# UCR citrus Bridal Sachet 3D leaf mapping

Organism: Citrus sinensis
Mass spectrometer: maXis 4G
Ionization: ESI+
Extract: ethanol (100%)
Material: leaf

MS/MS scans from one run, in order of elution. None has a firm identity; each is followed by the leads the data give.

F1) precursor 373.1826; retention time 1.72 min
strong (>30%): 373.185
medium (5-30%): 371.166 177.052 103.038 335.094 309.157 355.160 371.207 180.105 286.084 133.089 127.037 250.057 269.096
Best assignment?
By mass alone: 103.038 C4H7O3+. Formula: undetermined. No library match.

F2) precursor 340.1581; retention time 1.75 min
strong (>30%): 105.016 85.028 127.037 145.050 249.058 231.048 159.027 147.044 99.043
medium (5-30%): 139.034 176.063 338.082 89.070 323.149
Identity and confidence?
Tentative composition C13H26NO9+. A better scan would help confirm this. Much of the strong signal is not assigned to this ion.

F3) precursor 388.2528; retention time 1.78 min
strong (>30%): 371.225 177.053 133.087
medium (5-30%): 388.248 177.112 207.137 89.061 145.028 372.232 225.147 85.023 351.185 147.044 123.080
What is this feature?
[M+NH4]+ of C16H34O9, probably Octaethylene glycol, OCCOCCOCCOCCOCCOCCOCCOCCO. Class: Organooxygen compounds. A better scan would help confirm this. Estimated probability 0.85.
Assigned peaks: 388.248 C16H38NO9+ precursor | 371.225 C16H35O9+ (loss of NH3) | 225.147 C13H21O3+ | 207.137 C13H19O2+ | 177.112 C8H17O4+ | 177.053 C10H9O3+ | 147.044 C9H7O2+ | 145.028 C9H5O2+ | 133.087 C6H13O3+ | 123.080 C8H11O+
Ranked candidates for C16H34O9 [M+NH4]+: Octaethylene glycol, OCCOCCOCCOCCOCCOCCOCCOCCO (0.85) | none of these (0.15)

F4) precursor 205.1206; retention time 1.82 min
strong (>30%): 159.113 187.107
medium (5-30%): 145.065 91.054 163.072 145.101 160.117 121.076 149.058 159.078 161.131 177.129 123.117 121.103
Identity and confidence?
Composition C13H17O2+; not identified further. A better scan would help confirm this.

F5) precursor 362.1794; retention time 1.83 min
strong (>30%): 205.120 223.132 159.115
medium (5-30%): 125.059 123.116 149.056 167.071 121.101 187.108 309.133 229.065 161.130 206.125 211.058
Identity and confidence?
Ion C16H28NO8+, likely [M+NH4]+ of C16H24O8; structure open. Estimated probability 0.85.
Assigned peaks: 309.133 C16H21O6+ (loss of 2 H2O + NH3) | 223.132 C13H19O3+ | 205.120 C13H17O2+ | 167.071 C9H11O3+ | 159.115 C12H15+ | 125.059 C7H9O2+ | 123.116 C9H15+ | 121.101 C9H13+

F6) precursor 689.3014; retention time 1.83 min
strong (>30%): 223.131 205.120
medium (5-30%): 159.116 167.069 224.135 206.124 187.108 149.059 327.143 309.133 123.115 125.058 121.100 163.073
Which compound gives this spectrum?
Tentative composition C32H49O16+. Estimated probability 0.62.
Assigned peaks: 327.143 C16H23O7+ | 309.133 C16H21O6+ | 223.131 C13H19O3+ | 205.120 C13H17O2+ | 167.069 C9H11O3+ | 159.116 C12H15+ | 149.059 C9H9O2+ | 125.058 C7H9O2+ | 123.115 C9H15+ | 121.100 C9H13+

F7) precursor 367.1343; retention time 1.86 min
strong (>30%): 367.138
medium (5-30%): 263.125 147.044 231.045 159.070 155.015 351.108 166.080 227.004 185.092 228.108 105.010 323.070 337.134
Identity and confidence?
Tentative composition C16H24NaO8+. A better scan would help confirm this.

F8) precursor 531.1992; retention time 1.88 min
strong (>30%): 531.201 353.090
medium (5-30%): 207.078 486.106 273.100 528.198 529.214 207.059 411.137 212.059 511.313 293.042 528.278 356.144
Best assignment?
Tentative composition C26H31N2O10+. This ion alone may not settle the call. Estimated probability 0.57.
Assigned peaks: 531.201 C26H31N2O10+ precursor | 411.137 C18H23N2O9+ | 293.042 C17H9O5+ | 273.100 C18H13N2O+ | 207.078 C10H11N2O3+ | 207.059 C6H11N2O6+

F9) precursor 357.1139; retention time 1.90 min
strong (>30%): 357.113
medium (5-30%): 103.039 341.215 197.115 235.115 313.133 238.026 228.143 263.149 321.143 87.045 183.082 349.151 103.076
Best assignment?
By mass alone: 103.076 C5H11O2+, 103.039 C4H7O3+, 87.045 C4H7O2+. Formula: undetermined. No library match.

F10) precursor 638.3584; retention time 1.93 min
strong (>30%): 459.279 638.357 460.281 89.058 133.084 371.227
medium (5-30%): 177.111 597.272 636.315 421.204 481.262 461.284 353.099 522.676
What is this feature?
Tentative composition C26H56NO16+. Estimated probability 0.68.
Assigned peaks: 638.357 C26H56NO16+ precursor | 459.279 C20H43O11+ | 371.227 C16H35O9+ | 177.111 C8H17O4+ | 133.084 C6H13O3+ | 89.058 C4H9O2+
Ranked candidates for C26H52O16 [M+NH4]+: OCCOCCOCCOCCOCCOCCOCCOCCOCCOCCOC1OC(CO)C(O)C(O)C1O (in silico) (0.13) | none of these (0.87)

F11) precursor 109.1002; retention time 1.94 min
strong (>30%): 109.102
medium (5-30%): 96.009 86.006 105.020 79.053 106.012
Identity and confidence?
Composition C8H13+; not identified further. A better scan would help confirm this.

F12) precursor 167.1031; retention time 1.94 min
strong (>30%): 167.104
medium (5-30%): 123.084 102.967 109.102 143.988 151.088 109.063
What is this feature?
Tentative composition C6H11N6+. A better scan would help confirm this.

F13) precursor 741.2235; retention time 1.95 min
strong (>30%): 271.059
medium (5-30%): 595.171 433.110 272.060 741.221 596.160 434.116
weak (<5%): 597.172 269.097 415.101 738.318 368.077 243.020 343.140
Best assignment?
Ion C33H41O19+, likely [M+H]+ of C33H40O19; structure open. Estimated probability 0.82.
Assigned peaks: 741.221 C33H41O19+ precursor | 433.110 C21H21O10+ | 271.059 C15H11O5+ | 269.097 C20H13O+

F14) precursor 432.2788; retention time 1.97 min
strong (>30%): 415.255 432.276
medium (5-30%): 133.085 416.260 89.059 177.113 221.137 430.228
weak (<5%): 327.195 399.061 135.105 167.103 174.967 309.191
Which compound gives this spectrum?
[M+NH4]+ of C18H38O10, probably Nonaethylene glycol, OCCOCCOCCOCCOCCOCCOCCOCCOCCO. Class: Organooxygen compounds. Estimated probability 0.83.
Assigned peaks: 432.276 C18H42NO10+ precursor | 415.255 C18H39O10+ (loss of NH3) | 221.137 C10H21O5+ | 177.113 C8H17O4+ | 133.085 C6H13O3+ | 89.059 C4H9O2+
Ranked candidates for C18H38O10 [M+NH4]+: Nonaethylene glycol, OCCOCCOCCOCCOCCOCCOCCOCCOCCO (0.83) | none of these (0.17)

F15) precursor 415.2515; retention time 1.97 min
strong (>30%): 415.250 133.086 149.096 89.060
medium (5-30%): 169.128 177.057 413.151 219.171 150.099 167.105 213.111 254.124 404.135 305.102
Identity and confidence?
Tentative composition C18H39O10+. A better scan would help confirm this. Much of the strong signal is not assigned to this ion.

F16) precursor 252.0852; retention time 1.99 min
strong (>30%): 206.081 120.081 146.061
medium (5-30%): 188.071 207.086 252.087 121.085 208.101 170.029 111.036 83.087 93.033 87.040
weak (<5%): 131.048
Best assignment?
[M+H]+ of C12H13NO5, probably n-carboxyacetyl-d-phenylalanine, O=C(O)CC(=O)NC(Cc1ccccc1)C(=O)O. Class: Carboxylic acids and derivatives. Estimated probability 0.71.
Assigned peaks: 252.087 C12H14NO5+ precursor | 206.081 C11H12NO3+ (loss of CH2O2) | 188.071 C11H10NO2+ (loss of CH2O2 + H2O) | 131.048 C9H7O+ | 120.081 C8H10N+ phenylalanine immonium | 93.033 C6H5O+
Ranked candidates for C12H13NO5 [M+H]+: n-carboxyacetyl-d-phenylalanine, O=C(O)CC(=O)NC(Cc1ccccc1)C(=O)O (0.71) | none of these (0.29)

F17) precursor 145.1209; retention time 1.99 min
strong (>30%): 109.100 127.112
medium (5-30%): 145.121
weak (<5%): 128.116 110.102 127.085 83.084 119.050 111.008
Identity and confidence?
Ion C8H17O2+, likely [M+H]+ of C8H16O2; structure open. Estimated probability 0.86.
Assigned peaks: 145.121 C8H17O2+ precursor | 127.112 C8H15O+ (loss of H2O) | 109.100 C8H13+ (loss of 2 H2O)
Ranked candidates for C8H16O2 [M+H]+: Tetrahydro-2,5-dimethyl-2H-pyranmethanol, CC1CCC(C)(CO)OC1 (0.13) | none of these (0.87)

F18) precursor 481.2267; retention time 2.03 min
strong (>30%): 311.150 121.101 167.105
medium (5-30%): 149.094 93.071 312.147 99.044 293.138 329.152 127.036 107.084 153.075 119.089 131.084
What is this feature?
Composition C21H37O12+; not identified further. Much of the strong signal is not assigned to this ion.

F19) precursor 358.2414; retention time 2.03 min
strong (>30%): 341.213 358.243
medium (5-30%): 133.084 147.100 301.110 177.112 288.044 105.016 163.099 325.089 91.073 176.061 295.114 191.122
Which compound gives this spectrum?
Ion C15H36NO8+, likely [M+NH4]+ of C15H32O8; structure open. Class: Organooxygen compounds. A better scan would help confirm this. Estimated probability 0.92.
Assigned peaks: 358.243 C15H36NO8+ precursor | 341.213 C15H33O8+ (loss of NH3) | 177.112 C8H17O4+ | 147.100 C7H15O3+ | 133.084 C6H13O3+ | 105.016 C3H5O4+
Ranked candidates for C15H32O8 [M+NH4]+: COCCOCCOCCOCCOCCOCCOCCO (0.40) | OCCCOCCOCCOCCOCCOCCOCCO (0.22) | CC(O)COCCOCCOCCOCCOCCOCCO (0.03) | none of these (0.35)

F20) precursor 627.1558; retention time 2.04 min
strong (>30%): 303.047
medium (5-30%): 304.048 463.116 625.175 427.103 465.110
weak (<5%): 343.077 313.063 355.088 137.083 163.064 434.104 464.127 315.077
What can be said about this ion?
[M+H]+ of C27H30O17; a weak lead is Quercetin 3-O-sophoroside, O=c1c(OC2OC(CO)C(O)C(O)C2OC2OC(CO)C(O)C(O)C2O)c(-c2ccc(O)c(O)c2)oc2cc(O)cc(O)c12 or something close to it. Estimated probability 0.52.
Assigned peaks: 355.088 C12H19O12+ | 303.047 C15H11O7+
Ranked candidates for C27H30O17 [M+H]+: q-Gal-glu, O=c1c(OC2OC(CO)C(O)C(O)C2O)c(-c2ccc(O)c(O)c2)oc2cc(OC3OC(CO)C(O)C(O)C3O)cc(O)c12 (0.04) | Quercetin 3-O-sophoroside, O=c1c(OC2OC(CO)C(O)C(O)C2OC2OC(CO)C(O)C(O)C2O)c(-c2ccc(O)c(O)c2)oc2cc(O)cc(O)c12 (0.04) | Quercetin 3-gentiobioside, O=c1c(OC2OC(COC3OC(CO)C(O)C(O)C3O)C(O)C(O)C2O)c(-c2ccc(O)c(O)c2)oc2cc(O)cc(O)c12 (0.03) | none of these (0.89)

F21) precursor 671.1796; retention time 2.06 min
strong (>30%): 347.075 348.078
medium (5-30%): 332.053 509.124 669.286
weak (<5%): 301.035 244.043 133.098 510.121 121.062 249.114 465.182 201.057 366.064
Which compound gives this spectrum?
Ion C29H35O18+, likely [M+H]+ of C29H34O18; structure open. Class: Flavonoids. Estimated probability 0.92.
Assigned peaks: 509.124 C23H25O13+ | 347.075 C17H15O8+ | 301.035 C15H9O7+
Ranked candidates for C29H34O18 [M+H]+: COc1cc(-c2oc3cc(O)c(OC)c(O)c3c(=O)c2OC2OC(COC3OC(CO)C(O)C(O)C3O)C(O)C(O)C2O)ccc1O (0.08) | Limocitrin 3-O-sophoroside, COc1cc(-c2oc3c(OC)c(O)cc(O)c3c(=O)c2OC2OC(CO)C(O)C(O)C2OC2OC(CO)C(O)C(O)C2O)ccc1O (0.03) | COc1cc(-c2oc3c(OC)c(O)cc(O)c3c(=O)c2OC2OC(COC3OC(CO)C(O)C(O)C3O)C(O)C(O)C2O)ccc1O (in silico) (0.03) | none of these (0.86)

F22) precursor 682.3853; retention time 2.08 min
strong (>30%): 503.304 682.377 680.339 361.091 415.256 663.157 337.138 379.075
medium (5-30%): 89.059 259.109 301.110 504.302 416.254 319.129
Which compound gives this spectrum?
Composition C28H60NO17+; not identified further. Class: Organooxygen compounds. A better scan would help confirm this. Estimated probability 0.93.
Assigned peaks: 682.377 C28H60NO17+ precursor | 504.302 C21H46NO12+ | 503.304 C22H47O12+ | 415.256 C18H39O10+ | 361.091 C18H17O8+ | 319.129 C21H19O3+ | 301.110 C10H21O10+ | 259.109 C19H15O+ | 89.059 C4H9O2+

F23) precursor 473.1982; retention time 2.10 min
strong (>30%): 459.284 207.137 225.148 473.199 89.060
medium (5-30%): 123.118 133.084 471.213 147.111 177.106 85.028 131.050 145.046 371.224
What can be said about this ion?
Tentative composition C22H33O11+. A better scan would help confirm this.

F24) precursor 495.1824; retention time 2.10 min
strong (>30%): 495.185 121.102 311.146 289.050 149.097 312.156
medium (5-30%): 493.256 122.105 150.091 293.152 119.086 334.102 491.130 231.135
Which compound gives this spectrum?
Tentative composition C24H31O11+. A better scan would help confirm this.

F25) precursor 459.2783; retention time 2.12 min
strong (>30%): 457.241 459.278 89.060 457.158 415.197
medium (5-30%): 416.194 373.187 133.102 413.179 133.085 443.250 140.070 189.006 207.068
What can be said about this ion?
Composition C20H43O11+; not identified further. A better scan would help confirm this.

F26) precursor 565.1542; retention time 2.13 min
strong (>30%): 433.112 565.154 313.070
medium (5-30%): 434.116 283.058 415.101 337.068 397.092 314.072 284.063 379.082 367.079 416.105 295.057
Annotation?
[M+H]+ of C26H28O14; a weak lead is O=c1cc(-c2ccc(O)cc2)oc2c(C3OC(CO)C(O)C(O)C3OC3OC(CO)C(O)C3O)c(O)cc(O)c12 or something close to it. Class: Flavonoids. Estimated probability 0.52.
Assigned peaks: 565.154 C26H29O14+ precursor | 433.112 C21H21O10+ | 415.101 C21H19O9+ | 397.092 C21H17O8+ | 379.082 C14H19O12+ | 367.079 C20H15O7+ | 337.068 C19H13O6+ | 313.070 C17H13O6+ | 295.057 C17H11O5+ | 283.058 C16H11O5+
Ranked candidates for C26H28O14 [M+H]+: Isovitexin 2''-O-arabinoside, O=c1cc(-c2ccc(O)cc2)oc2cc(O)c(C3OC(CO)C(O)C(O)C3OC3OCC(O)C(O)C3O)c(O)c12 (0.10) | O=c1cc(-c2ccc(O)cc2)oc2c(C3OC(CO)C(O)C(O)C3OC3OCC(O)C(O)C3O)c(O)cc(O)c12 (0.06) | O=c1cc(-c2ccc(O)cc2)oc2c(C3OC(CO)C(O)C(O)C3OC3OC(CO)C(O)C3O)c(O)cc(O)c12 (0.04) | none of these (0.80)

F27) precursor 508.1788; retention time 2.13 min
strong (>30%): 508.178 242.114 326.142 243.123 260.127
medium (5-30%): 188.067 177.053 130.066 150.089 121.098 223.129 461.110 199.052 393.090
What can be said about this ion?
Ion C24H30NO11+, likely [M+H]+ of C24H29NO11; structure open. A better scan would help confirm this. Estimated probability 0.86.
Assigned peaks: 326.142 C12H24NO9+ | 260.127 C15H18NO3+ | 243.123 C12H19O5+ | 177.053 C10H9O3+ | 130.066 C9H8N+

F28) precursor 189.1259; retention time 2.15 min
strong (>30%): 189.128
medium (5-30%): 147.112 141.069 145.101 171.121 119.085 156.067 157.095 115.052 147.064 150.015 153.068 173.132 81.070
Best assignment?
Composition C13H17O+; not identified further. A better scan would help confirm this.

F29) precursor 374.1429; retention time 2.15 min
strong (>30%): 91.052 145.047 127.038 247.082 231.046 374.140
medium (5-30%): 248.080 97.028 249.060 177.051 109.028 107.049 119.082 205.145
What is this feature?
Tentative composition C16H24NO9+. Estimated probability 0.58.
Assigned peaks: 374.140 C16H24NO9+ precursor | 249.060 C9H13O8+ | 127.038 C6H7O3+ | 109.028 C6H5O2+ | 107.049 C7H7O+ | 97.028 C5H5O2+ | 91.052 C7H7+
